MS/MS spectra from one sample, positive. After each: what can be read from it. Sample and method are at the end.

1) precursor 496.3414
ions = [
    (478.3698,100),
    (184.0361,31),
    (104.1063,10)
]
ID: Ion formula probably C24H51NO7P+. Some main peaks are unassigned, so the spectrum may be mixed. RT 467 s.

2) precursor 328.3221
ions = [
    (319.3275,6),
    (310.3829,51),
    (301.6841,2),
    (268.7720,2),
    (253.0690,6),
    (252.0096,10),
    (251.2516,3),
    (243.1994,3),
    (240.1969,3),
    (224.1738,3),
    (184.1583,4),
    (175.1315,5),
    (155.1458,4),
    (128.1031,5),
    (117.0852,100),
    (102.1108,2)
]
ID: Ion formula probably C20H42NO2+. Some main peaks are unassigned, so the spectrum may be mixed. RT 468 s.

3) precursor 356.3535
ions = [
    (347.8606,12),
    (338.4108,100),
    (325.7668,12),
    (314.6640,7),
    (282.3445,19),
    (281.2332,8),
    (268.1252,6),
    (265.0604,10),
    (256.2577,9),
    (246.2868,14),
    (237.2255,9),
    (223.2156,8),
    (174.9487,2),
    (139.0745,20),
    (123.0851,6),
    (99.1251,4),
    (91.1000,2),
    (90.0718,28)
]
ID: Ion formula probably C22H46NO2+. Some main peaks are unassigned, so the spectrum may be mixed. RT 471 s.

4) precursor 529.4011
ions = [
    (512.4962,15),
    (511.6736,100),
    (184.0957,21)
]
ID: Ion formula probably C32H53N2O4+. A better scan would help confirm this. Some main peaks are unassigned, so the spectrum may be mixed. RT 477 s.

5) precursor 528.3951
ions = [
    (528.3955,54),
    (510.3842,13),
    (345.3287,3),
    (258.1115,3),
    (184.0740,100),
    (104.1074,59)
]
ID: Mass differences fit H2O to 510.3842. Low-mass fragments fit 104.1074 C5H14NO+. Often a marker: 104.1074 (choline); isomers are possible. RT 479 s.

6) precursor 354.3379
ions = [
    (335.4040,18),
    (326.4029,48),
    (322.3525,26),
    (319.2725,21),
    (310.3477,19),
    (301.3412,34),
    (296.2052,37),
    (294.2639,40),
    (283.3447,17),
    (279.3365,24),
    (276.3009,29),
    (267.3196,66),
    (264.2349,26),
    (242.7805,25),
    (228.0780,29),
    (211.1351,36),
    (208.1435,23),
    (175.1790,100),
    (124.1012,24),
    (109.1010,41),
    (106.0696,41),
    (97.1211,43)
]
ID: Ion formula probably C22H44NO2+. Some main peaks are unassigned, so the spectrum may be mixed. RT 481 s.

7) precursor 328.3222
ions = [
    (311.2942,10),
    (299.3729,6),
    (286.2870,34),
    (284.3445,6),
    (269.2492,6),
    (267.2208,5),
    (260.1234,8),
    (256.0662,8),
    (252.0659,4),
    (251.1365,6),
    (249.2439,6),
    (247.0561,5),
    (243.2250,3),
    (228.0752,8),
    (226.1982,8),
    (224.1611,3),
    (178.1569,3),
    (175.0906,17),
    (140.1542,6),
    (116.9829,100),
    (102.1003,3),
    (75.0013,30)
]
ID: Ion formula probably C20H42NO2+. Some main peaks are unassigned, so the spectrum may be mixed. RT 481 s.

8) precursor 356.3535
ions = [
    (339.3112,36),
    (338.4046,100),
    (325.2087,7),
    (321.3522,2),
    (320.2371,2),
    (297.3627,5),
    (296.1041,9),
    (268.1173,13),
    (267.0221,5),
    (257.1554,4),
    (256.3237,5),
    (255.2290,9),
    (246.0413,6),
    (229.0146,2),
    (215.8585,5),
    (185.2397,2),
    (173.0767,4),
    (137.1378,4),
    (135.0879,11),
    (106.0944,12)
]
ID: Ion formula probably C22H46NO2+. Some main peaks are unassigned, so the spectrum may be mixed. RT 482 s.

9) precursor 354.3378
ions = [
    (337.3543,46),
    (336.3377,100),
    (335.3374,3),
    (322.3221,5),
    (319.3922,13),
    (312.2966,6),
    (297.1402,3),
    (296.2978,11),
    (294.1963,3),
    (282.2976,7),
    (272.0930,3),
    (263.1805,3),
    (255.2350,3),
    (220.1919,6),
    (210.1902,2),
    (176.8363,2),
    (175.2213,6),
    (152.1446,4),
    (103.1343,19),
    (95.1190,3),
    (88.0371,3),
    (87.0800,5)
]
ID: Ion formula probably C22H44NO2+. Some main peaks are unassigned, so the spectrum may be mixed. RT 492 s.

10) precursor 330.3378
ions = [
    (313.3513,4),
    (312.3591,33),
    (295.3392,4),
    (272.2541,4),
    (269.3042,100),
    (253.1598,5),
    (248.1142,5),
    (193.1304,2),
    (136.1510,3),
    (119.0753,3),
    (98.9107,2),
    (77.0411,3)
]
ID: Ion formula probably C20H44NO2+. Some main peaks are unassigned, so the spectrum may be mixed. RT 495 s.

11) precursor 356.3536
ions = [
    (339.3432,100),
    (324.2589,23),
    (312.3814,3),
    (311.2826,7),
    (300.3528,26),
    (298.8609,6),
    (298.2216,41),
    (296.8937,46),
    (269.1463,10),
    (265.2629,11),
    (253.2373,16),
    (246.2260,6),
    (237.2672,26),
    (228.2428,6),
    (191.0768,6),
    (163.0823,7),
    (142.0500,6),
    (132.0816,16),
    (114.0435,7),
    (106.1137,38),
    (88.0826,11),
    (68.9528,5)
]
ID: Ion formula probably C22H46NO2+. Some main peaks are unassigned, so the spectrum may be mixed. RT 506 s.

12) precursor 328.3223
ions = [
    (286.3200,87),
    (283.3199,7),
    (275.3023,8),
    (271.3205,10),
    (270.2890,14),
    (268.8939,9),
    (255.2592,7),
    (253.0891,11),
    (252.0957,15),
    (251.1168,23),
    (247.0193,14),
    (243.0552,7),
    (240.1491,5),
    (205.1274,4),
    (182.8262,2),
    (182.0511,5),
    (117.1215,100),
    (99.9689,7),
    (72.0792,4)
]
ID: Ion formula probably C20H42NO2+. Some main peaks are unassigned, so the spectrum may be mixed. RT 507 s.

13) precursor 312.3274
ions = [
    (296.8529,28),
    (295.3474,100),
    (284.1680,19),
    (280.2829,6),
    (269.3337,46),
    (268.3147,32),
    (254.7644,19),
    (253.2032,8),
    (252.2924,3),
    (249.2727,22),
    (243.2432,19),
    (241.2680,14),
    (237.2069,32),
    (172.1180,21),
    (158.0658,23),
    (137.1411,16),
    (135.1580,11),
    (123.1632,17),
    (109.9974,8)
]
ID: Ion formula probably C20H42NO+. A better scan would help confirm this. Some main peaks are unassigned, so the spectrum may be mixed. RT 508 s.

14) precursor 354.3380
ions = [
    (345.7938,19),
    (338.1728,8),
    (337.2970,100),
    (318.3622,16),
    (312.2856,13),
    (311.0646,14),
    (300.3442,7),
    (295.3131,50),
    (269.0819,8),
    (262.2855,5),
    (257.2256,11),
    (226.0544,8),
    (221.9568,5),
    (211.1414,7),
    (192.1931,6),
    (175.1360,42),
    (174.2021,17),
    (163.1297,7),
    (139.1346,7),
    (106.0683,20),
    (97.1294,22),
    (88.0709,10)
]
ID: Ion formula probably C22H44NO2+. Some main peaks are unassigned, so the spectrum may be mixed. RT 512 s.

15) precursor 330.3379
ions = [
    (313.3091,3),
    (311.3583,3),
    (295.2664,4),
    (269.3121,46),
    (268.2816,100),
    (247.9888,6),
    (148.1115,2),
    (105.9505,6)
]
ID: Composition C20H44NO2+; not identified further. A better scan would help confirm this. Some main peaks are unassigned, so the spectrum may be mixed. RT 514 s.

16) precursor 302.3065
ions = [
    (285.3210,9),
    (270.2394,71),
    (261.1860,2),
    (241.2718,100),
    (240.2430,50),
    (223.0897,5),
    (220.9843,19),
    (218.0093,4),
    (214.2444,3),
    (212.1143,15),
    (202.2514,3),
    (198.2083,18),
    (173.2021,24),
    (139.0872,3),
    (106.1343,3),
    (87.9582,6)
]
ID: Ion formula probably C18H40NO2+. A better scan would help confirm this. Some main peaks are unassigned, so the spectrum may be mixed. RT 515 s.

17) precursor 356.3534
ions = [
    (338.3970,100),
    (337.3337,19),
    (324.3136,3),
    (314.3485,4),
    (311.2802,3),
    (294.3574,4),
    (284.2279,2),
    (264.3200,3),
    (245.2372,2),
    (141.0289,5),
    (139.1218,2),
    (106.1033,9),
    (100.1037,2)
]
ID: Ion formula probably C22H46NO2+. Some main peaks are unassigned, so the spectrum may be mixed. RT 517 s.

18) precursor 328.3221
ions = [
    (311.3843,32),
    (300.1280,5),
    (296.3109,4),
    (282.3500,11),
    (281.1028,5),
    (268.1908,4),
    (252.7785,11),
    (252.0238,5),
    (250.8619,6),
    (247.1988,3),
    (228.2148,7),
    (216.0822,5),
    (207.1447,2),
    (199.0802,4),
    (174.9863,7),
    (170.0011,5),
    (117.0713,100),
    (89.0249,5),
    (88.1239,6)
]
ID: Ion formula probably C20H42NO2+. RT 517 s.

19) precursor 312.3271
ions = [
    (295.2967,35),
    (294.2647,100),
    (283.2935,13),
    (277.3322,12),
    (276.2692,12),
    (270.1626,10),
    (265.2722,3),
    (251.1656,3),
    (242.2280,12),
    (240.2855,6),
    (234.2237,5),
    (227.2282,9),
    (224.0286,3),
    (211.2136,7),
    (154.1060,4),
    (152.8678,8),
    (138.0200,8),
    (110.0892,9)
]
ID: Ion formula probably C20H42NO+. A better scan would help confirm this. Some main peaks are unassigned, so the spectrum may be mixed. RT 518 s.

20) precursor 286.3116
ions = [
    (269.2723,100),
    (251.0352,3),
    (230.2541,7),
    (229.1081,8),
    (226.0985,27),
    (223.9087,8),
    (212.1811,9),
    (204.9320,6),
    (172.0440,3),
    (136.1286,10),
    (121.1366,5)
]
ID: Ion formula probably C18H40NO+. RT 520 s.

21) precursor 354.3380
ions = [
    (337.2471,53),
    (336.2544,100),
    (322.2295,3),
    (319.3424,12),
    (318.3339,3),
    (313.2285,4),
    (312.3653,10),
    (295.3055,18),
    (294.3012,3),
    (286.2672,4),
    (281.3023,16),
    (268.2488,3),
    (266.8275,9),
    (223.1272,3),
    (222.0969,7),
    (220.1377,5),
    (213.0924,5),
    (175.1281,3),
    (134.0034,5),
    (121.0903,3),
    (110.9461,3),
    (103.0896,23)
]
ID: Ion formula probably C22H44NO2+. A better scan would help confirm this. Some main peaks are unassigned, so the spectrum may be mixed. RT 522 s.

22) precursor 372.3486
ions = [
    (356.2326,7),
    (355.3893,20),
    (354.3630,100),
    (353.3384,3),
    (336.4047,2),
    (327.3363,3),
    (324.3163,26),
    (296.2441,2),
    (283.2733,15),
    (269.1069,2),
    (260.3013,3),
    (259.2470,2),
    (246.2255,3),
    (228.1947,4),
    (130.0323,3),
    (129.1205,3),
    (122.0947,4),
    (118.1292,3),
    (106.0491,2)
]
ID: Ion formula probably C22H46NO3+. A better scan would help confirm this. Some main peaks are unassigned, so the spectrum may be mixed. RT 523 s.

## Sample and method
Source: Homo sapiens
Acquired on: LTQ Orbitrap Velos
Time: 48 h
Treatment: viral protein NSP9 plasmid
Material: cells
Strain: HEK293T
Project: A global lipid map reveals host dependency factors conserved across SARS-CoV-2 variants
